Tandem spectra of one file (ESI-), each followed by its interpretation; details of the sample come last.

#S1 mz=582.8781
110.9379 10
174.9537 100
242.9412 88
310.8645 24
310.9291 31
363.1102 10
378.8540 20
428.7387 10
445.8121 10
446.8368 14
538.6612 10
Likely inorganic or metal-containing ion. (p = 0.80). RT 5.5 min. Collision energy 25.

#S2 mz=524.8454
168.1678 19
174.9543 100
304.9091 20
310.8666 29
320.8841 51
Likely inorganic or metal-containing ion. (p = 0.80). RT 5.5 min. Collision energy 25.

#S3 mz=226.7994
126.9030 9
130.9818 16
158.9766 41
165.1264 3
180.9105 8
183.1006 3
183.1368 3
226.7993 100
Likely inorganic or metal-containing ion. (p = 0.80) The spectrum may be mixed. RT 5.5 min. Collision energy 25.

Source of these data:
Sample origin: Mus musculus
Acquired on: Thermo Q Exactive Plus Orbitrap
Run details: time: 16 weeks; genotype: LBP overexpression knock-in (LBP KI/KI); material: liver; treatment: high-fat diet; method: negative mode, reversed phase C18; chromatography: Reversed phase; ACQUITY UPLC CSH C18 (100 x 2.1mm,1.7um)
Dataset: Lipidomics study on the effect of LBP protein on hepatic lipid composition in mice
